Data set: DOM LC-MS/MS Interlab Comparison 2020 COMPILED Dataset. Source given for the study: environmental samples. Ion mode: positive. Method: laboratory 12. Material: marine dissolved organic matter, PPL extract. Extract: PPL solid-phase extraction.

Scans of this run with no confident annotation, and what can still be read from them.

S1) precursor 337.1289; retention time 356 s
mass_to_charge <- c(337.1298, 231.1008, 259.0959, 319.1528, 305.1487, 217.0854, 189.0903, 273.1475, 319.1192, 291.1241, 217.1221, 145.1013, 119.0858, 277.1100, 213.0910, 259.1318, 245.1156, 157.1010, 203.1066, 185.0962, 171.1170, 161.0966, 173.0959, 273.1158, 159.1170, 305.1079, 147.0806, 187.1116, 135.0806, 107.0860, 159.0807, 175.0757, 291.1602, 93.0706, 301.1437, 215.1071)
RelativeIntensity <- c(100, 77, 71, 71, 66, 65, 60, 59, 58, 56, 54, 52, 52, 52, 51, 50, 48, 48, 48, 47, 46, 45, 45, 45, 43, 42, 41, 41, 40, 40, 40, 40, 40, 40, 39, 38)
assignment <- c("precursor", NA, NA, NA, NA, NA, NA, NA, "C17H19O6+ loss of H2O", "C16H19O5+ loss of CH2O2", "C14H17O2+ loss of C3H4O5", "C11H13+ loss of C6H8O7", "C9H11+", NA, "C14H13O2+ loss of C3H8O5", NA, NA, "C12H13+ loss of C5H8O7", "C13H15O2+ loss of C4H6O5", "C13H13O+ loss of C4H8O6", "C13H15+ loss of C4H6O7", "C11H13O+ loss of C6H8O6", "C12H13O+ loss of C5H8O6", NA, "C12H15+ loss of C5H6O7", NA, "C10H11O+ loss of C7H10O6", "C13H15O+ loss of C4H6O6", "C9H11O+", "C8H11+", "C11H11O+ loss of C6H10O6", "C11H11O2+ loss of C6H10O5", NA, "C7H9+", NA, "C14H15O2+ loss of C3H6O5")
Identity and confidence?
Ion formula C17H21O7+; adduct and structure open. This scan alone may not settle the call. (p = 0.97)

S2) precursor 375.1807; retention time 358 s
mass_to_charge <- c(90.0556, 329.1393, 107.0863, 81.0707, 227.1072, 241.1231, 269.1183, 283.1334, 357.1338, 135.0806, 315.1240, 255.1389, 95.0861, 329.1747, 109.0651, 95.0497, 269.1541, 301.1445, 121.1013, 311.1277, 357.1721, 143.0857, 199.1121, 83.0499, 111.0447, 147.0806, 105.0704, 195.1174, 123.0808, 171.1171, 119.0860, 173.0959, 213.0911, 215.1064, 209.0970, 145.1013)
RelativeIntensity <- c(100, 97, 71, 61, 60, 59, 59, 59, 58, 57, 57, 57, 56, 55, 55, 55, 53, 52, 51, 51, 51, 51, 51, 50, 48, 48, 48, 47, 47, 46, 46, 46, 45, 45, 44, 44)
assignment <- c(NA, "C19H21O5+ loss of C2H6O", "C8H11+", "C6H9+", "C15H15O2+ loss of C6H12O4", "C16H17O2+ loss of C5H10O4", "C17H17O3+ loss of C4H10O3", "C18H19O3+ loss of C3H8O3", NA, "C9H11O+", "C18H19O5+ loss of C3H8O", "C17H19O2+ loss of C4H8O4", "C7H11+", "C20H25O4+ loss of CH2O2", "C7H9O+", "C6H7O+", "C18H21O2+ loss of C3H6O4", "C18H21O4+ loss of C3H6O2", NA, "C19H19O4+ loss of C2H8O2", "C21H25O5+ loss of H2O", "C11H11+", "C14H15O+ loss of C7H12O5", "C5H7O+", "C6H7O2+", "C10H11O+", "C8H9+", "C15H15+ loss of C6H12O6", NA, "C13H15+", "C9H11+", "C12H13O+", "C14H13O2+ loss of C7H14O4", NA, "C15H13O+ loss of C6H14O5", "C11H13+")
Identity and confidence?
Ion C21H27O6+, likely [M+H]+ of C21H26O6; structure open. (p = 0.93)

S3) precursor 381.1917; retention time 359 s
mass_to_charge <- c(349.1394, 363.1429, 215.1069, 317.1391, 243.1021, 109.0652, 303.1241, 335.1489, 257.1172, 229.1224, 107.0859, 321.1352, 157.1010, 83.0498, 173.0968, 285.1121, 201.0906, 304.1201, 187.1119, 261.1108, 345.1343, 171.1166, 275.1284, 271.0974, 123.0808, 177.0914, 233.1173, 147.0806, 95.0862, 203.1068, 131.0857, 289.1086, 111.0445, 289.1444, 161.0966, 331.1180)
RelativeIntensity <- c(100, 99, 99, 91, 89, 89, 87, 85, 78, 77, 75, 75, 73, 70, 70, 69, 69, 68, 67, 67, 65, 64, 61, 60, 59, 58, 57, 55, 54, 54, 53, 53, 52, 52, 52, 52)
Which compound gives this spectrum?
Likely metal adduct ion. (p = 0.53)

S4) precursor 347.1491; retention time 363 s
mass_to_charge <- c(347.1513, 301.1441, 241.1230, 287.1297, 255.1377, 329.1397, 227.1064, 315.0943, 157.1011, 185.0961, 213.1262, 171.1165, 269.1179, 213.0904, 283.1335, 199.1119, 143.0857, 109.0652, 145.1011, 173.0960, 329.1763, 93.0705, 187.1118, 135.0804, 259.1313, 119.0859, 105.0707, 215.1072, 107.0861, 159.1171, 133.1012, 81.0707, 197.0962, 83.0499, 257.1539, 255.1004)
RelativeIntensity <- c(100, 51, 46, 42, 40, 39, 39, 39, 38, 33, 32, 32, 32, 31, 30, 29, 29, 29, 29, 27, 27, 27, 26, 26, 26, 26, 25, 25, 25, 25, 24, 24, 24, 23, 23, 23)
assignment <- c("precursor", "C18H21O4+ loss of CH2O2", "C16H17O2+ loss of C3H6O4", "C17H19O4+ loss of C2H4O2", NA, "C19H21O5+ loss of H2O", NA, NA, "C12H13+ loss of C7H10O6", "C13H13O+ loss of C6H10O5", NA, "C13H15+ loss of C6H8O6", "C17H17O3+ loss of C2H6O3", NA, "C18H19O3+ loss of CH2O2 + H2O", "C14H15O+ loss of C5H8O5", "C11H11+", "C7H9O+", "C11H13+", "C12H13O+ loss of C7H10O5", NA, "C7H9+", "C13H15O+ loss of C6H8O5", "C9H11O+", NA, "C9H11+", "C8H9+", "C14H15O2+ loss of C5H8O4", "C8H11+", "C12H15+ loss of C7H8O6", NA, "C6H9+", "C14H13O+ loss of C5H10O5", "C5H7O+", "C17H21O2+ loss of C2H2O4", NA)
Identity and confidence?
Ion C19H23O6+, likely [M+H]+ of C19H22O6; structure open. (p = 0.87)

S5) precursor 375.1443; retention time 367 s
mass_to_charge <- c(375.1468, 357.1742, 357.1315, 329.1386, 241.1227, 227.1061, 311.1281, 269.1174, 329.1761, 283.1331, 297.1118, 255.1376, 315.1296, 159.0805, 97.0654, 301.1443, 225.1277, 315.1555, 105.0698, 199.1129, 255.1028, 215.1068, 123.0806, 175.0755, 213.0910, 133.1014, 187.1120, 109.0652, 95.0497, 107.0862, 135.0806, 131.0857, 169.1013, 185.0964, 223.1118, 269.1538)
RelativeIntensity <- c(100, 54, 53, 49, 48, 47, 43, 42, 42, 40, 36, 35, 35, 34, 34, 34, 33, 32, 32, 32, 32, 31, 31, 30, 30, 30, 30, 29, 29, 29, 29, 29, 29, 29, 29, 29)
assignment <- c("precursor", NA, NA, "C19H21O5+ loss of CH2O2", "C16H17O2+ loss of C4H6O5", NA, "C19H19O4+ loss of CH2O2 + H2O", "C17H17O3+ loss of C3H6O4", NA, "C18H19O3+ loss of C2H4O4", NA, NA, NA, "C11H11O+", "C6H9O+", "C18H21O4+ loss of C2H2O3", "C16H17O+ loss of C4H6O6", NA, "C8H9+", "C14H15O+ loss of C6H8O6", "C16H15O3+ loss of C4H8O4", "C14H15O2+ loss of C6H8O5", NA, "C11H11O2+", "C14H13O2+ loss of C6H10O5", NA, "C13H15O+ loss of C7H8O6", "C7H9O+", "C6H7O+", "C8H11+", "C9H11O+", "C10H11+", "C13H13+", "C13H13O+ loss of C7H10O6", "C16H15O+ loss of C4H8O6", "C18H21O2+ loss of C2H2O5")
Which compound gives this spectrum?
Ion C20H23O7+, likely [M+H]+ of C20H22O7; structure open. (p = 0.82)

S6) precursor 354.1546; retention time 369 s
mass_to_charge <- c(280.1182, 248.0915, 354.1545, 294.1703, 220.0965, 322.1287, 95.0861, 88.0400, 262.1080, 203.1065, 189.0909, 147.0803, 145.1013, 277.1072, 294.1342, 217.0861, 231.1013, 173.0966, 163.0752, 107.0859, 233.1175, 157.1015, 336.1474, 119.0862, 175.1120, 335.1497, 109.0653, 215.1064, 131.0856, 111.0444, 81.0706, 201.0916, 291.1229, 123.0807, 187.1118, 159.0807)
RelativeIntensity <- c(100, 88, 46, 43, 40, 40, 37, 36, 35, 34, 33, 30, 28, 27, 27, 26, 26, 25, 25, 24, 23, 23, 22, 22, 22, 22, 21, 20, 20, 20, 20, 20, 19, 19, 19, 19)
assignment <- c("C14H18NO5+ loss of C3H6O2", NA, "precursor", NA, "C12H14NO3+ loss of C5H10O4", "C16H20NO6+ loss of CH4O", "C7H11+", "C3H6NO2+", "C14H16NO4+ loss of C3H8O3", "C13H15O2+ loss of C4H9NO5", "C12H13O2+ loss of C5H11NO5", "C10H11O+", "C11H13+", "C15H17O5+ loss of C2H7NO2", "C15H20NO5+ loss of C2H4O2", "C13H13O3+ loss of C4H11NO4", NA, "C12H13O+ loss of C5H11NO6", "C10H11O2+ loss of C7H13NO5", "C8H11+", "C14H17O3+ loss of C3H7NO4", "C12H13+ loss of C5H11NO7", NA, "C9H11+", "C12H15O+ loss of C5H9NO6", NA, "C7H9O+", "C14H15O2+ loss of C3H9NO5", "C10H11+", "C6H7O2+", "C6H9+", "C13H13O2+ loss of C4H11NO5", "C16H19O5+ loss of CH5NO2", NA, "C13H15O+ loss of C4H9NO6", "C11H11O+ loss of C6H13NO6")
Annotation?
Ion C17H24NO7+, likely [M+H]+ of C17H23NO7; structure open. (p = 0.71)

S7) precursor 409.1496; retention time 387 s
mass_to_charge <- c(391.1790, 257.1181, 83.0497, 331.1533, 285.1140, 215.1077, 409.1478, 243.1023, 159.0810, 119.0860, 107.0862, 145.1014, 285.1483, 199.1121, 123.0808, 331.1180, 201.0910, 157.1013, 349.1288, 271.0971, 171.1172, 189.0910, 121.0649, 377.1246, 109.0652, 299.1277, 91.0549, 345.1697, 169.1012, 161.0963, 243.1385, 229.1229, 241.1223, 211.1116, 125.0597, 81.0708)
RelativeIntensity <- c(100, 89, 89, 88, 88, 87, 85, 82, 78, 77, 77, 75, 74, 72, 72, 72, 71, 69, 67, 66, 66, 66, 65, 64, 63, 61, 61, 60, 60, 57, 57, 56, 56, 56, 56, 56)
assignment <- c(NA, "C16H17O3+ loss of C4H8O6", "C5H7O+", NA, "C17H17O4+ loss of C3H8O5", "C14H15O2+ loss of C6H10O7", "precursor", "C15H15O3+ loss of C5H10O6", "C11H11O+", "C9H11+", "C8H11+", "C11H13+", NA, "C14H15O+", NA, "C18H19O6+ loss of C2H6O3", "C13H13O2+", "C12H13+", "C18H21O7+ loss of C2H4O2", "C16H15O4+ loss of C4H10O5", "C13H15+", "C12H13O2+", "C8H9O+", "C19H21O8+ loss of CH4O", "C7H9O+", "C18H19O4+ loss of C2H6O5", "C7H7+", NA, "C13H13+", "C11H13O+", "C16H19O2+ loss of C4H6O7", "C15H17O2+ loss of C5H8O7", "C16H17O2+ loss of C4H8O7", "C15H15O+ loss of C5H10O8", "C7H9O2+", "C6H9+")
Best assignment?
Best ion formula, uncertain: C20H25O9+. (p = 0.57)

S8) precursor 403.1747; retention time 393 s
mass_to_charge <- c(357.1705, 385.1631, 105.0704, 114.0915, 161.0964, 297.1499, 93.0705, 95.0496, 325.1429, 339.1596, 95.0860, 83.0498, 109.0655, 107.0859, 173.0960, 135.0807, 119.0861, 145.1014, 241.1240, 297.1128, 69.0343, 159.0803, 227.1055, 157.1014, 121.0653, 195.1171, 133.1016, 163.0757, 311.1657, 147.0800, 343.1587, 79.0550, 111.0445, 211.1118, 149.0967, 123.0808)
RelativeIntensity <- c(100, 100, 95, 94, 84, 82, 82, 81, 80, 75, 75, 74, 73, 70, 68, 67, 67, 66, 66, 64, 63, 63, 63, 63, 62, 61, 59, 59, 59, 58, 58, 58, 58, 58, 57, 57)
assignment <- c("C21H25O5+ loss of CH2O2", NA, "C8H9+", NA, "C11H13O+", "C19H21O3+ loss of C3H6O4", "C7H9+", "C6H7O+", NA, "C21H23O4+ loss of CH2O2 + H2O", "C7H11+", "C5H7O+", "C7H9O+", "C8H11+", "C12H13O+", "C9H11O+", "C9H11+", "C11H13+", "C16H17O2+ loss of C6H10O5", "C18H17O4+ loss of C4H10O3", "C4H5O+", "C11H11O+", NA, "C12H13+", "C8H9O+", "C15H15+", NA, "C10H11O2+", "C20H23O3+ loss of C2H4O4", "C10H11O+", NA, "C6H7+", "C6H7O2+", "C15H15O+ loss of C7H12O6", "C10H13O+", NA)
Identity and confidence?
Ion C22H27O7+, likely [M+H]+ of C22H26O7; structure open. (p = 0.83)

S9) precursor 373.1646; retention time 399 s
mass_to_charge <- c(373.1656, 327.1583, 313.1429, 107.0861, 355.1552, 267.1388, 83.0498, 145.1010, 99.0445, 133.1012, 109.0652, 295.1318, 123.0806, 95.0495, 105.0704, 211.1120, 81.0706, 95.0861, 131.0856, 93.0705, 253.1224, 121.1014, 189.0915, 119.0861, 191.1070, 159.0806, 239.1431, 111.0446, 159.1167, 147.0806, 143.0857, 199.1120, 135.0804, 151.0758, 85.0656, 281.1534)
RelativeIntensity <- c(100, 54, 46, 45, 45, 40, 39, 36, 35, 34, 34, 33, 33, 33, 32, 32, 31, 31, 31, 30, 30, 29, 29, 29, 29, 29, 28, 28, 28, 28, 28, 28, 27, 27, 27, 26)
assignment <- c("precursor", NA, NA, "C8H11+", "C21H23O5+ loss of H2O", "C18H19O2+ loss of C3H6O4", "C5H7O+", "C11H13+", "C5H7O2+", NA, "C7H9O+", NA, NA, "C6H7O+", "C8H9+", "C15H15O+ loss of C6H10O5", "C6H9+", "C7H11+", "C10H11+", "C7H9+", "C17H17O2+ loss of C4H8O4", NA, "C12H13O2+ loss of C9H12O4", "C9H11+", "C12H15O2+ loss of C9H10O4", "C11H11O+", "C17H19O+ loss of C4H6O5", "C6H7O2+", "C12H15+", "C10H11O+", "C11H11+", "C14H15O+ loss of C7H10O5", "C9H11O+", "C9H11O2+", "C5H9O+", NA)
Best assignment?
Ion formula C21H25O6+; adduct and structure open. (p = 1.00)

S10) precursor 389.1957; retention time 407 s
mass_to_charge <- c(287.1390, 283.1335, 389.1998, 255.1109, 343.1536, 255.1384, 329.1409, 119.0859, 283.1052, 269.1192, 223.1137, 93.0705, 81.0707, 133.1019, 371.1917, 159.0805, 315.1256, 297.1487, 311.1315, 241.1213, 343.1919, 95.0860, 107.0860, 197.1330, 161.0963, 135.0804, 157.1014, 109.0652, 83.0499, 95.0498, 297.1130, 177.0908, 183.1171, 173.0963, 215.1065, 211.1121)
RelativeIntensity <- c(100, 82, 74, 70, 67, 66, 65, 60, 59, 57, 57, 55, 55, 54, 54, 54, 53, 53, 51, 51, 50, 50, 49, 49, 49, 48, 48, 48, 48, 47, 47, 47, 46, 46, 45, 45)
assignment <- c(NA, "C18H19O3+ loss of C4H10O3", "precursor", NA, NA, "C17H19O2+ loss of C5H10O4", NA, "C9H11+", NA, NA, NA, "C7H9+", "C6H9+", NA, NA, "C11H11O+", NA, "C19H21O3+ loss of C3H8O3", NA, NA, "C21H27O4+ loss of CH2O2", "C7H11+", "C8H11+", "C15H17+ loss of C7H12O6", "C11H13O+", "C9H11O+", "C12H13+", "C7H9O+", "C5H7O+", "C6H7O+", NA, "C11H13O2+", "C14H15+", "C12H13O+", "C14H15O2+ loss of C8H14O4", "C15H15O+ loss of C7H14O5")
Which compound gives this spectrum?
Ion formula C22H29O6+; adduct and structure open. (p = 0.99)

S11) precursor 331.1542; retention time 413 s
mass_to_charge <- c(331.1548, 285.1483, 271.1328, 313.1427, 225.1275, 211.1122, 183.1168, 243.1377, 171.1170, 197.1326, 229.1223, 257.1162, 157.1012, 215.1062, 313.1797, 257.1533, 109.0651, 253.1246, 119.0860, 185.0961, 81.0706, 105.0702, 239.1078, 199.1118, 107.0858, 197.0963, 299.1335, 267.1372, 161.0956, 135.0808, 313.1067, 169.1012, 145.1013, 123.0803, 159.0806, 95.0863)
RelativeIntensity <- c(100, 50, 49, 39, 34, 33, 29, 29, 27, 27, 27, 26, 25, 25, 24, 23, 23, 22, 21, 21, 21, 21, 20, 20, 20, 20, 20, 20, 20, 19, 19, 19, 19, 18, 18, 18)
assignment <- c("precursor", NA, "C17H19O3+ loss of C2H4O2", NA, "C16H17O+ loss of C3H6O4", "C15H15O+ loss of C4H8O4", "C14H15+ loss of C5H8O5", NA, "C13H15+ loss of C6H8O5", "C15H17+ loss of C4H6O5", "C15H17O2+ loss of C4H6O3", NA, "C12H13+ loss of C7H10O5", NA, NA, NA, "C7H9O+", NA, "C9H11+", "C13H13O+ loss of C6H10O4", "C6H9+", "C8H9+", "C16H15O2+ loss of C3H8O3", "C14H15O+ loss of C5H8O4", "C8H11+", "C14H13O+ loss of C5H10O4", NA, NA, NA, "C9H11O+ loss of C10H12O4", NA, "C13H13+ loss of C6H10O5", "C11H13+ loss of C8H10O5", NA, "C11H11O+ loss of C8H12O4", "C7H11+")
Which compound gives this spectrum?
Ion formula C19H23O5+; adduct and structure open. (p = 1.00)

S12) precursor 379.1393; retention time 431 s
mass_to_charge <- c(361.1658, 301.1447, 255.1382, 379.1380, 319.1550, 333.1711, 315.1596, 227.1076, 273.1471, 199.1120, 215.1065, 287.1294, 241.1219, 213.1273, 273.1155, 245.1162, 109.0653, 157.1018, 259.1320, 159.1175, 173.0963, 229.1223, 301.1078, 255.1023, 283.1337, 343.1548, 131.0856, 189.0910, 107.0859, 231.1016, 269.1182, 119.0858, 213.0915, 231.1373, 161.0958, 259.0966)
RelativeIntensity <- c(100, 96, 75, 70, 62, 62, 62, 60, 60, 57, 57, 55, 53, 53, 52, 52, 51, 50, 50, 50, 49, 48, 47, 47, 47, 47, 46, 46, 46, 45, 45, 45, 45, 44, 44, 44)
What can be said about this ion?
Likely calcium adduct ion: CaC14H26N3O5Na+. (p = 0.53)

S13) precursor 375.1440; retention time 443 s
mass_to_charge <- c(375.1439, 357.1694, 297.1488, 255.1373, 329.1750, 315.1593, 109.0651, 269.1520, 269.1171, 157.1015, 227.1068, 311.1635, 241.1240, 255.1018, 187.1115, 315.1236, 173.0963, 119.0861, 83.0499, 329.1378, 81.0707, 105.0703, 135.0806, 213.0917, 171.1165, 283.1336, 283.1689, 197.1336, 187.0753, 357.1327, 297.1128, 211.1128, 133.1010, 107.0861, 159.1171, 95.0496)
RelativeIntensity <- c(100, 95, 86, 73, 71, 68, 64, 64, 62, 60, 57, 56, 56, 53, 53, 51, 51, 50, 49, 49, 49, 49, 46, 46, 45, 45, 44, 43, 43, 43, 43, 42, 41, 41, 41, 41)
assignment <- c("precursor", NA, "C19H21O3+ loss of CH2O4", NA, NA, NA, "C7H9O+", NA, NA, "C12H13+", "C15H15O2+ loss of C5H8O5", NA, "C16H17O2+ loss of C4H6O5", "C16H15O3+ loss of C4H8O4", "C13H15O+ loss of C7H8O6", "C18H19O5+ loss of C2H4O2", "C12H13O+", "C9H11+", "C5H7O+", NA, "C6H9+", "C8H9+", "C9H11O+", "C14H13O2+ loss of C6H10O5", "C13H15+", "C18H19O3+ loss of C2H4O4", NA, "C15H17+ loss of C5H6O7", "C12H11O2+ loss of C8H12O5", NA, "C18H17O4+ loss of C2H6O3", "C15H15O+ loss of C5H8O6", NA, "C8H11+", "C12H15+", "C6H7O+")
What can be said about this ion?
Ion C20H23O7+, likely [M+H]+ of C20H22O7; structure open. (p = 0.84)

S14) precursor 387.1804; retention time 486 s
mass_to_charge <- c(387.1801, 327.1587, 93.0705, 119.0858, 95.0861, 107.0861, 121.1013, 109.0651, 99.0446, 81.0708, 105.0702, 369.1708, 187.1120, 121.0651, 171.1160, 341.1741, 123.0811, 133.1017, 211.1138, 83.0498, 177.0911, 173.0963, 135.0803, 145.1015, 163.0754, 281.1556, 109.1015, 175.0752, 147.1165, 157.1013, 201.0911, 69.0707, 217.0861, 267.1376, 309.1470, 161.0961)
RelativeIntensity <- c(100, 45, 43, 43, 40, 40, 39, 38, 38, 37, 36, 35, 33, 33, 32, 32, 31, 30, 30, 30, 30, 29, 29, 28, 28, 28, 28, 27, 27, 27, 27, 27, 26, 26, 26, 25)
assignment <- c("precursor", NA, "C7H9+", "C9H11+", "C7H11+", "C8H11+", NA, "C7H9O+", "C5H7O2+", "C6H9+", "C8H9+", "C22H25O5+ loss of H2O", "C13H15O+", "C8H9O+", NA, NA, NA, NA, NA, "C5H7O+", "C11H13O2+", "C12H13O+", "C9H11O+", "C11H13+", "C10H11O2+", NA, "C8H13+", "C11H11O2+", "C11H15+", "C12H13+", "C13H13O2+ loss of C9H14O4", "C5H9+", "C13H13O3+ loss of C9H14O3", NA, NA, "C11H13O+")
Best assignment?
Ion C22H27O6+, likely [M+H]+ of C22H26O6; structure open. (p = 0.71).
Structure candidates for C22H26O6 [M+H]+, most likely first: C=C(C)C1CCC2=CC(OC2=O)C2(C)CC2C(=O)C=C(C)C(=O)C1OC(C)=O: 8%; C=C(C)C1CCC2=CC(CC(C)=CC3(OC(C)=O)C=C(C)C(=O)C1O3)OC2=O: 6%; CC(=O)OC1CC23OC2C2=C(C)C(=O)OC2CC3C2(C)C(=O)C=CC(C)(C)C12: 3%; none of these: 83%

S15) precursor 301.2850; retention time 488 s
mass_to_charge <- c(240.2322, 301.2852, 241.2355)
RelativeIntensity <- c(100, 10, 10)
assignment <- c("C15H30NO+ loss of C2H7NO", "precursor", NA)
Annotation?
Ion C17H37N2O2+, likely [M+H]+ of C17H36N2O2; structure open. (p = 0.82).
Structure candidates for C17H36N2O2 [M+H]+, most likely first: lauramidopropyl dimethylamine oxide, CCCCCCCCCCCC(=O)NCCC[N+](C)(C)[O-]: 49%; none of these: 51%

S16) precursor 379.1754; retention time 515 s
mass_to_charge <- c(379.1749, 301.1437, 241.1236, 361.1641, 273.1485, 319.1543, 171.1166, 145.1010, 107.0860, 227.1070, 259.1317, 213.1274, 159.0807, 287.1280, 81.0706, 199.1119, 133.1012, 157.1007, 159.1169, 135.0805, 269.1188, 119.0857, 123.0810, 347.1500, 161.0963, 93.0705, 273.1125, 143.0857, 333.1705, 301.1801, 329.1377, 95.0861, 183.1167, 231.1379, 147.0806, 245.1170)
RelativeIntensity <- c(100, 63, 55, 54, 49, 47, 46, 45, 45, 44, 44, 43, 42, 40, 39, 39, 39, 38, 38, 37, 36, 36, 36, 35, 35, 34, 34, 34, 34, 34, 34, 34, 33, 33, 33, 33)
assignment <- c("precursor", "C18H21O4+ loss of C2H6O3", "C16H17O2+ loss of C4H10O5", NA, "C17H21O3+ loss of C3H6O4", "C18H23O5+ loss of C2H4O2", "C13H15+", "C11H13+", "C8H11+", "C15H15O2+ loss of C5H12O5", NA, "C15H17O+ loss of C5H10O6", "C11H11O+", "C17H19O4+ loss of C3H8O3", "C6H9+", "C14H15O+ loss of C6H12O6", NA, NA, "C12H15+", "C9H11O+", "C17H17O3+ loss of C3H10O4", "C9H11+", NA, "C19H23O6+ loss of CH4O", "C11H13O+", "C7H9+", "C16H17O4+ loss of C4H10O3", "C11H11+", "C19H25O5+ loss of CH2O2", "C19H25O3+ loss of CH2O4", NA, "C7H11+", "C14H15+ loss of C6H12O7", "C15H19O2+ loss of C5H8O5", "C10H11O+", NA)
Which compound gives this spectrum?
Ion C20H27O7+, likely [M+H]+ of C20H26O7; structure open. (p = 0.88)
